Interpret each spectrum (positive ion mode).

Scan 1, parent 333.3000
strong (>30%): 57.070 [C4H9+] 71.086 [C5H11+] 85.101 [C6H13+] 89.060 149.060 151.097 [C6H15O4+]
medium (5-30%): 133.086 150.063
weak (<5%): 72.089 99.117 [C7H15+]
Tentatively 2-[2-(2-tridecoxyethoxy)ethoxy]ethanol, CCCCCCCCCCCCCOCCOCCOCCO or a related isomer (C19H40O4, [M+H]+). Confidence 0.64. tR 4.6 min.
Possible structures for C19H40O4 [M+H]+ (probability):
- 64% 2-[2-(2-tridecoxyethoxy)ethoxy]ethanol, CCCCCCCCCCCCCOCCOCCOCCO
- 4% 2-[2-[2-(11-methyldodecoxy)ethoxy]ethoxy]ethanol, CC(C)CCCCCCCCCCOCCOCCOCCO
- 32% none of these

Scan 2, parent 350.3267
strong (>30%): 57.070 [C4H9+] 71.086 [C5H11+] 85.101 [C6H13+] 89.060 151.097 [C6H15O4+]
medium (5-30%): 99.117 [C7H15+] 133.086 152.100 333.300 [C19H41O4+ loss of NH3] 334.303
Tentatively 2-[2-(2-tridecoxyethoxy)ethoxy]ethanol, CCCCCCCCCCCCCOCCOCCOCCO or a related isomer (C19H40O4, [M+NH4]+). Confidence 0.59. tR 4.6 min.
Possible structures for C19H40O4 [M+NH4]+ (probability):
- 59% 2-[2-(2-tridecoxyethoxy)ethoxy]ethanol, CCCCCCCCCCCCCOCCOCCOCCO
- 7% 2-[2-[2-(11-methyldodecoxy)ethoxy]ethoxy]ethanol, CC(C)CCCCCCCCCCOCCOCCOCCO
- 34% none of these

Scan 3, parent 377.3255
strong (>30%): 57.070 [C4H9+] 71.086 [C5H11+] 85.101 [C6H13+] 89.060 133.086 195.123 [C8H19O5+]
medium (5-30%): 107.070 [C4H11O3+] 151.097 [C6H15O4+] 177.112 377.326 [C21H45O5+ precursor]
Tentatively 2-[2-[2-(2-tridecoxyethoxy)ethoxy]ethoxy]ethanol, CCCCCCCCCCCCCOCCOCCOCCOCCO or a related isomer (C21H44O5, [M+H]+). Class: Organooxygen compounds. Confidence 0.58. tR 4.6 min.
Possible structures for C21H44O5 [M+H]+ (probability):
- 58% 2-[2-[2-(2-tridecoxyethoxy)ethoxy]ethoxy]ethanol, CCCCCCCCCCCCCOCCOCCOCCOCCO
- 42% none of these

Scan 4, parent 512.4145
strong (>30%): 89.060 [C4H9O2+] 133.086 [C6H13O3+]
medium (5-30%): 57.070 [C4H9+] 71.086 [C5H11+] 73.065 [C4H9O+] 85.101 [C6H13+] 177.112 [C8H17O4+] 257.247 [C16H33O2+] 327.201 [C14H31O8+] 495.389 [C26H55O8+ loss of NH3]
Tentatively Dodecylheptaglycol, CCCCCCCCCCCCOCCOCCOCCOCCOCCOCCOCCO or a related isomer (C26H54O8, [M+NH4]+). Confidence 0.54. tR 4.6 min.
Possible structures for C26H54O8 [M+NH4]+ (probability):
- 54% Dodecylheptaglycol, CCCCCCCCCCCCOCCOCCOCCOCCOCCOCCOCCO
- 46% none of these

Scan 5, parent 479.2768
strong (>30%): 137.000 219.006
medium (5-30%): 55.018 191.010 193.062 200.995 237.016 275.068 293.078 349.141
Tentative formulas, best first: C23H44O8P+ (score 0.59, explains 87%). The first would be C23H43O8P as [M+H]+. Under C23H44O8P+: main product ions: 349.141 C15H26O7P+, 293.078 C11H18O7P+, 237.016 C7H10O7P+, 219.006 C7H8O6P+, 200.995 C7H6O5P+, 193.062 C7H14O4P+, 191.010 C6H8O5P+, 137.000 C3H6O4P+, 55.018 C3H3O+. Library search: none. tR 4.7 min.

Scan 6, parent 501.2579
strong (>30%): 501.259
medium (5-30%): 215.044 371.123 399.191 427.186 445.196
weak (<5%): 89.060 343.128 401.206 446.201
Neutral losses: C4H8 to 445.196. By mass alone: 89.060 C4H9O2+. Formula: undetermined. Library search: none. tR 4.7 min.

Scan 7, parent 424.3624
strong (>30%): 89.060 133.086 180.990
medium (5-30%): 57.070 [C4H9+] 71.086 [C5H11+] 85.101 [C6H13+] 152.995 162.979 239.149 [C10H23O6+] 407.337 [C22H47O6+ loss of NH3]
Tentatively Laureth-5, CCCCCCCCCCCCOCCOCCOCCOCCOCCO or a related isomer (C22H46O6, [M+NH4]+). Class: Organooxygen compounds. Confidence 0.67. tR 4.7 min.
Possible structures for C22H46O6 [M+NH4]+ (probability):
- 67% Laureth-5, CCCCCCCCCCCCOCCOCCOCCOCCOCCO
- 3% CCCCCC(C)CCCCCOCCOCCOCCOCCOCCO
- 30% none of these

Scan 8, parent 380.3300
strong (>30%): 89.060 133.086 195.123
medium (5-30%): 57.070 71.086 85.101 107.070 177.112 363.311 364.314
By mass alone: 107.070 C4H11O3+, 89.060 C4H9O2+, 85.101 C6H13+, 71.086 C5H11+, 57.070 C4H9+. Commonly read as 89.060 (polyethylene glycol unit), though other structures fit. Formula: undetermined. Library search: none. tR 4.7 min.

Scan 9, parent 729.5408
strong (>30%): 57.070 [C4H9+] 71.086 [C5H11+] 89.060 [C4H9O2+] 133.086 [C6H13O3+]
medium (5-30%): 73.065 [C4H9O+] 85.101 [C6H13+] 87.044 [C4H7O2+] 117.091 [C6H13O2+] 177.112 [C8H17O4+]
weak (<5%): 447.347
Best ion formula, uncertain: C37H77O13+. Confidence 0.52. tR 4.7 min.
Possible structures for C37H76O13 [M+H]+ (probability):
- 26% CCCCCCCCCCCCCOCCOCCOCCOCCOCCOCCOCCOCCOCCOCCOCCOCCO
- 3% CCCCCCC(CCCCC)COCCOCCOCCOCCOCCOCCOCCOCCOCCOCCOCCOCCO
- 71% none of these

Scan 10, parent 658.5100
strong (>30%): 57.070 [C4H9+] 71.086 [C5H11+] 89.060 [C4H9O2+] 133.086 [C6H13O3+]
medium (5-30%): 73.065 [C4H9O+] 85.101 [C6H13+] 87.044 [C4H7O2+] 117.091 [C6H13O2+] 177.112 [C8H17O4+]
weak (<5%): 99.117 [C7H15+]
Tentatively C13-Alcohol-10-ethoxylate, CCCCCCCCCCCCCOCCOCCOCCOCCOCCOCCOCCOCCOCCOCCO or a related isomer (C33H68O11, [M+NH4]+). Confidence 0.53. tR 4.7 min.
Possible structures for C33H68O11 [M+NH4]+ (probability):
- 38% C13-Alcohol-10-ethoxylate, CCCCCCCCCCCCCOCCOCCOCCOCCOCCOCCOCCOCCOCCOCCO
- 4% CC(C)CCCCCCCCCCOCCOCCOCCOCCOCCOCCOCCOCCOCCOCCO
- 58% none of these

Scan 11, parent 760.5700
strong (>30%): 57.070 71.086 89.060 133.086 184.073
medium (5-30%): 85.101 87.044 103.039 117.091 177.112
By mass alone: 103.039 C4H7O3+, 89.060 C4H9O2+, 87.044 C4H7O2+, 85.101 C6H13+, 71.086 C5H11+, 57.070 C4H9+. Commonly read as 89.060 (polyethylene glycol unit), though other structures fit. Formula: undetermined. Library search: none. tR 4.7 min.

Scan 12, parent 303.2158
strong (>30%): 89.023 [C3H5O3+]
medium (5-30%): 57.070 [C4H9+] 71.013 [C3H3O2+] 145.086 [C7H13O3+]
Tentatively dibutyl 2-butoxybutanedioate, CCCCOC(=O)CC(OCCCC)C(=O)OCCCC (C16H30O5, [M+H]+). Confidence 0.60. tR 4.7 min.
Possible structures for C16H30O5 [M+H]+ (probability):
- 60% dibutyl 2-butoxybutanedioate, CCCCOC(=O)CC(OCCCC)C(=O)OCCCC
- 9% bis(2-methylpropyl) 2-(2-methylpropoxy)butanedioate, CC(C)COC(=O)CC(OCC(C)C)C(=O)OCC(C)C
- 31% none of these

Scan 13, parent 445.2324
strong (>30%): 445.233 [C20H39NaO7P+ precursor]
medium (5-30%): 179.068 [C8H12NaO3+] 259.034 [C8H13NaO6P+] 287.101 [C11H21NaO5P+] 315.096 [C12H21NaO6P+] 333.106 [C12H23NaO7P+] 343.165 [C15H29NaO5P+] 389.170 [C16H31NaO7P+ loss of C4H8]
weak (<5%): 177.029 [C4H11NaO4P+] 371.160 [C16H29NaO6P+ loss of C4H10O]
Tentatively dibutyl 2-dibutoxyphosphorylbutanedioate, CCCCOC(=O)CC(C(=O)OCCCC)P(=O)(OCCCC)OCCCC (C20H39O7P, [M+Na]+). Confidence 0.54. tR 4.7 min.
Possible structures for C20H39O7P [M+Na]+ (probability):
- 54% dibutyl 2-dibutoxyphosphorylbutanedioate, CCCCOC(=O)CC(C(=O)OCCCC)P(=O)(OCCCC)OCCCC
- 6% CC(C)COC(=O)CC(C(=O)OCC(C)C)P(=O)(OCC(C)C)OCC(C)C (in silico)
- 40% none of these

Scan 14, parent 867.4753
strong (>30%): 445.233
medium (5-30%): 179.068 [C8H12NaO3+] 259.034 [C8H13NaO6P+] 315.096 [C12H21NaO6P+] 389.170 [C16H31NaO7P+] 446.236
weak (<5%): 343.165 [C15H29NaO5P+]
Best ion formula, uncertain: C40H78NaO14P2+. Confidence 0.73. tR 4.7 min.

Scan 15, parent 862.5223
strong (>30%): 180.990 [C4H6O6P+]
medium (5-30%): 152.995 [C3H6O5P+] 162.979 [C4H4O5P+] 237.052 [C8H14O6P+] 293.114 [C12H22O6P+] 311.125 [C12H24O7P+] 349.178 [C16H30O6P+] 367.188 [C16H32O7P+] 423.251 [C20H40O7P+]
Best ion formula, uncertain: C40H82NO14P2+. This ion alone may not settle the call. Confidence 0.71. tR 4.7 min.

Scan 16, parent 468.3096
strong (>30%): 180.990 [C4H6O6P+]
medium (5-30%): 152.995 [C3H6O5P+] 162.979 [C4H4O5P+] 237.052 [C8H14O6P+] 293.114 311.125 [C12H24O7P+] 367.188 [C16H32O7P+]
weak (<5%): 181.993 423.251 [C20H40O7P+ loss of C2H7N]
Ion C22H47NO7P+, likely [M+NH4]+ of C22H43O7P; structure open. Confidence 0.74. tR 4.7 min.

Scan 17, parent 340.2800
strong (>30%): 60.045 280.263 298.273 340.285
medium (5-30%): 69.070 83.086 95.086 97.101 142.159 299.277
By mass alone: 142.159 C9H20N+, 97.101 C7H13+, 95.086 C7H11+, 83.086 C6H11+, 69.070 C5H9+, 60.045 C2H6NO+. Formula: undetermined. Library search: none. tR 4.7 min.

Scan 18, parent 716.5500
strong (>30%): 57.070 [C4H9+] 71.086 [C5H11+] 85.101 [C6H13+] 89.060 [C4H9O2+] 133.086 [C6H13O3+]
medium (5-30%): 73.065 [C4H9O+] 87.044 [C4H7O2+] 103.039 [C4H7O3+] 117.091 [C6H13O2+] 177.112 [C8H17O4+]
Tentatively CCCCCCCCCCCCCCOCCOCCOCCOCCOCCOCCOCCOCCOCCOCCOCCO or a related isomer (C36H74O12, [M+NH4]+). Class: Organooxygen compounds. Confidence 0.55. tR 4.7 min.
Possible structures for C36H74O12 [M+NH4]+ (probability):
- 55% CCCCCCCCCCCCCCOCCOCCOCCOCCOCCOCCOCCOCCOCCOCCOCCO
- 45% none of these

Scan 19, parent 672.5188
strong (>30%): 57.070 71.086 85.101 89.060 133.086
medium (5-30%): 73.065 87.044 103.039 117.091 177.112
By mass alone: 103.039 C4H7O3+, 89.060 C4H9O2+, 87.044 C4H7O2+, 85.101 C6H13+, 73.065 C4H9O+, 71.086 C5H11+, 57.070 C4H9+. Commonly read as 89.060 (polyethylene glycol unit), though other structures fit. Formula: undetermined. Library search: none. tR 4.7 min.

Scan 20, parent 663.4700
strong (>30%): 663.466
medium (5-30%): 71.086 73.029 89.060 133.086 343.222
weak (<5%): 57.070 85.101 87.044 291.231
By mass alone: 89.060 C4H9O2+, 87.044 C4H7O2+, 85.101 C6H13+, 73.029 C3H5O2+, 71.086 C5H11+, 57.070 C4H9+. Commonly read as 89.060 (polyethylene glycol unit), though other structures fit. Formula: undetermined. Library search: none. tR 4.7 min.

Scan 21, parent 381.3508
strong (>30%): 81.070 [C6H9+] 95.086 [C7H11+] 133.101 [C10H13+] 145.101 [C11H13+] 147.117 [C11H15+] 159.117 [C12H15+] 381.352 [C28H45+ precursor]
medium (5-30%): 57.070 [C4H9+] 71.086 [C5H11+] 109.101 [C8H13+]
Ion C28H45+, likely [M+H-2H2O]+ of C28H48O2; structure open. Confidence 0.83. tR 4.7 min.
Possible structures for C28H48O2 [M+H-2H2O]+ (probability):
- 10% CC(C)C(C)CCC(C)C1CCC2C3C(O)C=C4CC(O)CCC4(C)C3CCC12C
- 90% none of these

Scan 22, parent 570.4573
strong (>30%): 89.060 [C4H9O2+] 133.086 [C6H13O3+]
medium (5-30%): 57.070 [C4H9+] 71.086 [C5H11+] 73.065 [C4H9O+] 85.101 [C6H13+] 177.112 [C8H17O4+] 371.227 [C16H35O9+]
weak (<5%): 87.044 [C4H7O2+] 117.091 [C6H13O2+]
Tentatively CCCCCCCCCCCCCOCCOCCOCCOCCOCCOCCOCCOCCO or a related isomer (C29H60O9, [M+NH4]+). Confidence 0.52. tR 4.8 min.
Possible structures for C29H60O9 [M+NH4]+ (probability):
- 41% CCCCCCCCCCCCCOCCOCCOCCOCCOCCOCCOCCOCCO
- 10% CC(C)CCCCCCCCCCOCCOCCOCCOCCOCCOCCOCCOCCO
- 49% none of these

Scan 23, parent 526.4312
strong (>30%): 57.070 [C4H9+] 71.086 [C5H11+] 89.060 133.086
medium (5-30%): 85.101 [C6H13+] 177.112 327.201 [C14H31O8+] 509.405 [C27H57O8+ loss of NH3]
Tentatively CCCCCCCCCCCCCOCCOCCOCCOCCOCCOCCOCCO or a related isomer (C27H56O8, [M+NH4]+). Confidence 0.69. tR 4.8 min.
Possible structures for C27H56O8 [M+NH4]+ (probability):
- 69% CCCCCCCCCCCCCOCCOCCOCCOCCOCCOCCOCCO
- 4% CC(C)CCCCCCCCCCOCCOCCOCCOCCOCCOCCOCCO
- 27% none of these

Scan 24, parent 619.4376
strong (>30%): 73.029 [C3H5O2+] 619.439 [C31H64NaO10+ precursor]
medium (5-30%): 57.070 [C4H9+] 71.086 [C5H11+] 85.101 [C6H13+] 87.044 [C4H7O2+] 89.060 [C4H9O2+] 121.065 [C8H9O+] 133.086 [C6H13O3+] 291.232 [C19H31O2+]
Best ion formula, uncertain: C31H64NaO10+. This ion alone may not settle the call. Confidence 0.72. tR 4.8 min.

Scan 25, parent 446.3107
strong (>30%): 179.070 [C10H11O3+] 207.065 [C11H11O4+] 281.138
medium (5-30%): 125.060 [C7H9O2+] 180.074 197.081 [C10H13O4+] 208.069 225.076 [C11H13O5+] 282.141 355.212
Ion C23H44NO7+, likely [M+NH4]+ of C23H40O7; structure open. Confidence 0.82. tR 4.8 min.

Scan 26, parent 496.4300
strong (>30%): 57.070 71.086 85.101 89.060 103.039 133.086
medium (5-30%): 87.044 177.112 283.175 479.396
By mass alone: 103.039 C4H7O3+, 89.060 C4H9O2+, 87.044 C4H7O2+, 85.101 C6H13+, 71.086 C5H11+, 57.070 C4H9+. Commonly read as 89.060 (polyethylene glycol unit), though other structures fit. Formula: undetermined. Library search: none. tR 4.8 min.

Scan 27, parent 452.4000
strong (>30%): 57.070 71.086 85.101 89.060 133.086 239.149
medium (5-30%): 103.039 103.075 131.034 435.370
By mass alone: 103.039 C4H7O3+, 89.060 C4H9O2+, 85.101 C6H13+, 71.086 C5H11+, 57.070 C4H9+. Commonly read as 89.060 (polyethylene glycol unit), though other structures fit. Formula: undetermined. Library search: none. tR 4.8 min.

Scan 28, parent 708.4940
strong (>30%): 60.045 [C2H6NO+] 154.086 [C8H12NO2+] 172.097 [C8H14NO3+] 528.426 [C30H58NO6+]
medium (5-30%): 136.076 [C8H10NO+] 137.060 [C8H9O2+] 142.086 [C7H12NO2+] 190.107 [C8H16NO4+] 510.416 [C30H56NO5+] 529.430
Best ion formula, uncertain: C36H70NO12+. Confidence 0.67. tR 4.8 min.

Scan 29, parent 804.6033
strong (>30%): 57.070 [C4H9+] 71.086 [C5H11+] 89.060 [C4H9O2+] 133.086 [C6H13O3+]
medium (5-30%): 73.065 [C4H9O+] 85.101 [C6H13+] 87.044 [C4H7O2+] 117.091 [C6H13O2+] 177.112 [C8H17O4+]
weak (<5%): 447.348
Tentatively CCCCCCCCCCCCCCOCCOCCOCCOCCOCCOCCOCCOCCOCCOCCOCCOCCOCCO or a related isomer (C40H82O14, [M+NH4]+). Class: Organooxygen compounds. Confidence 0.52. tR 4.8 min.
Possible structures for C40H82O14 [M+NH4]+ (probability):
- 52% CCCCCCCCCCCCCCOCCOCCOCCOCCOCCOCCOCCOCCOCCOCCOCCOCCOCCO
- 48% none of these

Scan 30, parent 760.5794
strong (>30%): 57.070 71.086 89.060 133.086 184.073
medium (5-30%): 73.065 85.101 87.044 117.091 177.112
By mass alone: 89.060 C4H9O2+, 87.044 C4H7O2+, 85.101 C6H13+, 73.065 C4H9O+, 71.086 C5H11+, 57.070 C4H9+. Commonly read as 89.060 (polyethylene glycol unit), though other structures fit. Formula: undetermined. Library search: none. tR 4.9 min.

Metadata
Organism: Homo sapiens
MS platform: Q Exactive
This injection: time: day 2; extract: ethanol-water (9:1); method: C18 reverse phase, positive ESI, Q Exactive; material: feces
Tags: SEED, untargeted metabolomics, fecal
